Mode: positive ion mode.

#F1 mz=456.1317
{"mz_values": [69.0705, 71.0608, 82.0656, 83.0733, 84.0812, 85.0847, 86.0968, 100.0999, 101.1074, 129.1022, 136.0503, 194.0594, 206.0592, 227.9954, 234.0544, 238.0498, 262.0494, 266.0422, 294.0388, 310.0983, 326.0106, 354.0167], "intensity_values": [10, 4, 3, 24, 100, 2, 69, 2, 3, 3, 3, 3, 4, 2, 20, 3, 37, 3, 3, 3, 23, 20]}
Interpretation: Likely formula C21H21N5O5S ([M+H]+, ion C21H22N5O5S+). It comes off at 8.3 min.
Peaks: 69.0705 = C5H9+; 71.0608 = C3H7N2+; 84.0812 = C5H10N+; 86.0968 = C5H12N+

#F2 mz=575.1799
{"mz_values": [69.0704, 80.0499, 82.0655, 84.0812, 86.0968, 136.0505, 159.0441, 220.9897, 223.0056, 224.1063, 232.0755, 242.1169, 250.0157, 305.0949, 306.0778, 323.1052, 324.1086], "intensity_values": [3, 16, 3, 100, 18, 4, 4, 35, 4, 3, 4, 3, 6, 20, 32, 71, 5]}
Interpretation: Small ions: 86.0968 C5H12N+, 84.0812 C5H10N+, 80.0499 C5H6N+. No formula scored well. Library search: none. It comes off at 8.3 min.

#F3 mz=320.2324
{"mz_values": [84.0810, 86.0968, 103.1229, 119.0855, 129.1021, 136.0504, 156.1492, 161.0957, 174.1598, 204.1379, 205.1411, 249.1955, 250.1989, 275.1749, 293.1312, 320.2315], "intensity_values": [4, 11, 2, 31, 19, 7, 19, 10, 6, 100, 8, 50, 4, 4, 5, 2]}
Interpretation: Small ions: 174.1598 C8H20N3O+, 156.1492 C8H18N3+, 129.1021 C6H13N2O+, 119.0855 C9H11+, 86.0968 C5H12N+. Formula candidates: C18H30N3O2+ 0.42. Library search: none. It comes off at 10.2 min.

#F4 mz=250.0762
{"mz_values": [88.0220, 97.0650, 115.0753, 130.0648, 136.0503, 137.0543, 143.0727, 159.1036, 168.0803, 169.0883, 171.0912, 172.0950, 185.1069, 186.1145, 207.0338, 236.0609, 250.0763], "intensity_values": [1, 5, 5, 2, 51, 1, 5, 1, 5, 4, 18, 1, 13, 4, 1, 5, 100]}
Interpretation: Small ions: 171.0912 C11H11N2+, 115.0753 C6H11O2+, 97.0650 C6H9O+. No formula scored well. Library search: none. It comes off at 10.5 min.

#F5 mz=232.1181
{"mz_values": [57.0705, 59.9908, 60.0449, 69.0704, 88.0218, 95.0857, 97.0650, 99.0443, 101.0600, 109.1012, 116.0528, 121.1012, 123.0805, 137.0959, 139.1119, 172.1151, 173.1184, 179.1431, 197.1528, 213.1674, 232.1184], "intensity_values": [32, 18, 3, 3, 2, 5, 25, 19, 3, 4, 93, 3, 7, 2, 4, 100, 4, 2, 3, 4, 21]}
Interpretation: Ion formula probably C11H22NS2+. It comes off at 11.1 min.
Candidates for C11H21NS2 [M+H]+, with the chance of each: ethenyl N,N-dibutylcarbamodithioate, C=CSC(=S)N(CCCC)CCCC: 0.26; something else: 0.74
Peaks: 57.0705 = C4H9+; 59.9908 = CH2NS+; 95.0857 = C7H11+; 109.1012 = C8H13+; 116.0528 = C5H10NS+; 172.1151 = C9H18NS+ loss of C2H4S; 232.1184 = C11H22NS2+ (precursor)

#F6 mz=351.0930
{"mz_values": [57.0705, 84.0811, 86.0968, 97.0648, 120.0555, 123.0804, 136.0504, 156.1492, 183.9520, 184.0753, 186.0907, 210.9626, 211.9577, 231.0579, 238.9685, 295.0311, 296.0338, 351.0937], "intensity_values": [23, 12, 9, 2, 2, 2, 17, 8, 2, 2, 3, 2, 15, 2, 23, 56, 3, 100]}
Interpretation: Mass differences fit C4H8 to 295.0311. Small ions: 86.0968 C5H12N+, 84.0811 C5H10N+. No formula scored well. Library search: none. It comes off at 11.1 min.

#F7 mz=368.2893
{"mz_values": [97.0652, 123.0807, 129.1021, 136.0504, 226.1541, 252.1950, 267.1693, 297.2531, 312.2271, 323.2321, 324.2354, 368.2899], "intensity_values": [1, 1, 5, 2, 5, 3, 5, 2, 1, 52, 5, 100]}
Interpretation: Ion formula probably C20H38N3O3+. It comes off at 11.5 min.
Candidates for C20H37N3O3 [M+H]+, with the chance of each: CN(C)CCN(C)CCC1CN(C(=O)C2CCCC2)CCC1CC(=O)O: 0.20; something else: 0.80
Peaks: 129.1021 = C6H13N2O+; 226.1541 = C11H20N3O2+; 252.1950 = C15H26NO2+; 267.1693 = C14H23N2O3+; 323.2321 = C18H31N2O3+ loss of C2H7N; 368.2899 = C20H38N3O3+ (precursor)

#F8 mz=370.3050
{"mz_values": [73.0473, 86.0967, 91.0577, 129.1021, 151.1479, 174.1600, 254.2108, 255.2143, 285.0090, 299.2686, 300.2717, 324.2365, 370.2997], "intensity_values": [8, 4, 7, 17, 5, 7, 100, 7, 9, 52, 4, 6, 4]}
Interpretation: Small ions: 174.1600 C8H20N3O+, 151.1479 C11H19+, 129.1021 C6H13N2O+. Formula candidates: C20H40N3O3+ 0.28. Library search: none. It comes off at 11.5 min.

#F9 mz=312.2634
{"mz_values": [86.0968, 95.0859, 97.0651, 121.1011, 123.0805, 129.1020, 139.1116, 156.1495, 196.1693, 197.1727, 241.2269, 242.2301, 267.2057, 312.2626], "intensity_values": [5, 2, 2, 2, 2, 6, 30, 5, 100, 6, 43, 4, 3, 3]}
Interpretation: Small ions: 139.1116 C9H15O+, 129.1020 C6H13N2O+, 86.0968 C5H12N+. Formula candidates: C17H34N3O2+ 0.49. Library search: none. It comes off at 12.2 min.

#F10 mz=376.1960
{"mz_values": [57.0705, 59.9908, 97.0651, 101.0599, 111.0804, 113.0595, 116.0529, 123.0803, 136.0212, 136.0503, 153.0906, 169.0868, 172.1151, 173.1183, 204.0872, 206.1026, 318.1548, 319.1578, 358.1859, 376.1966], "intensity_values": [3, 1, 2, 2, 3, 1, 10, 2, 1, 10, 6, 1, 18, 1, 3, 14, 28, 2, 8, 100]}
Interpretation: Mass differences fit H2O to 358.1859. Small ions: 123.0803 C8H11O+, 111.0804 C7H11O+, 101.0599 C5H9O2+, 97.0651 C6H9O+. Formula candidates: C18H34NO3S2+ 0.13. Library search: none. It comes off at 12.2 min.

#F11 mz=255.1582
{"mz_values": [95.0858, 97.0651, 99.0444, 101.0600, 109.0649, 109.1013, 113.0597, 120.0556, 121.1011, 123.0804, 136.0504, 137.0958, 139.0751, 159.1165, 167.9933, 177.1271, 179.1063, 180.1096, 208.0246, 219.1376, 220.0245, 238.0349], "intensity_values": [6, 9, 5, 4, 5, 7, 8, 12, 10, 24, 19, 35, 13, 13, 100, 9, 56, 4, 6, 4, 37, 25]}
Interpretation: Likely formula C14H22O4 ([M+H]+, ion C14H23O4+). It comes off at 12.2 min.

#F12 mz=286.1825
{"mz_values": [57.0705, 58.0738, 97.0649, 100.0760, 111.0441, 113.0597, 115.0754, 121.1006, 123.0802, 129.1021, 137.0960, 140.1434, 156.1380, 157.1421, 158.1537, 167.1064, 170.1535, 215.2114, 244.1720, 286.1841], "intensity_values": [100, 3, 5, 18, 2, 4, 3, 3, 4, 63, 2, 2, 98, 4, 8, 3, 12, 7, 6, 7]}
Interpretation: Small ions: 170.1535 C10H20NO+, 158.1537 C9H20NO+, 156.1380 C9H18NO+, 100.0760 C5H10NO+, 97.0649 C6H9O+. No formula scored well. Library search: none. It comes off at 12.2 min.

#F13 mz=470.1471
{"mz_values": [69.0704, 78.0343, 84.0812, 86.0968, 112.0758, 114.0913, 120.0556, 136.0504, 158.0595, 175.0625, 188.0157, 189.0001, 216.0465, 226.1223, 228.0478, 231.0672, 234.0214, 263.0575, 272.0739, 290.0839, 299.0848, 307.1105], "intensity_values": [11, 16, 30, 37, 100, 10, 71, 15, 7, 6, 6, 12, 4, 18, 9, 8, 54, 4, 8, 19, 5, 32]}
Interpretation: Ion formula probably C22H24N5O5S+. It comes off at 12.5 min.
Peaks: 69.0704 = C5H9+; 78.0343 = C5H4N+; 84.0812 = C5H10N+; 86.0968 = C5H12N+; 112.0758 = C6H10NO+; 114.0913 = C6H12NO+; 120.0556 = C6H6N3+; 136.0504 = C6H6N3O+; 158.0595 = C10H8NO+; 188.0157 = C10H6NOS+; 228.0478 = C13H10NOS+; 234.0214 = C11H8NO3S+; 272.0739 = C15H14NO2S+; 290.0839 = C15H16NO3S+; 299.0848 = C16H15N2O2S+; 307.1105 = C15H19N2O3S+

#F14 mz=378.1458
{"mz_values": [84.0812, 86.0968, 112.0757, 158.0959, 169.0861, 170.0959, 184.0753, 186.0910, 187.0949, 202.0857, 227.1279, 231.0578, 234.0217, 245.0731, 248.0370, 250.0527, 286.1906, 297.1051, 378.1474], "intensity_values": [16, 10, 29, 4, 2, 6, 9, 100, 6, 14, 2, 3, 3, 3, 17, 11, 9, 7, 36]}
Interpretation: Ion formula probably C18H24N3O4S+. It comes off at 12.5 min.
Peaks: 84.0812 = C5H10N+; 86.0968 = C5H12N+; 112.0757 = C6H10NO+; 170.0959 = C12H12N+; 186.0910 = C12H12NO+; 202.0857 = C12H12NO2+; 248.0370 = C12H10NO3S+; 250.0527 = C12H12NO3S+; 286.1906 = C17H24N3O+ loss of CO3S; 297.1051 = C17H17N2OS+ loss of CH7NO3; 378.1474 = C18H24N3O4S+ (precursor)

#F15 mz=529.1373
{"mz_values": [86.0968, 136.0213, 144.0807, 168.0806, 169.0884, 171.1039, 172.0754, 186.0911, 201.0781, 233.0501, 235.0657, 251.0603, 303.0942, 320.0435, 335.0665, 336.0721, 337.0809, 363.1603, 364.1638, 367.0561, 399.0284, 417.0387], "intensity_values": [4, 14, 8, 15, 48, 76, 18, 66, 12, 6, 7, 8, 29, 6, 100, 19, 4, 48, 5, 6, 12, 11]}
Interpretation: Small ions: 144.0807 C10H10N+. Formula candidates: C24H25N4O8S+ 0.09. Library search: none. It comes off at 12.7 min.

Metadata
Run type: blank
Method: carboxylic derivatization
Dataset: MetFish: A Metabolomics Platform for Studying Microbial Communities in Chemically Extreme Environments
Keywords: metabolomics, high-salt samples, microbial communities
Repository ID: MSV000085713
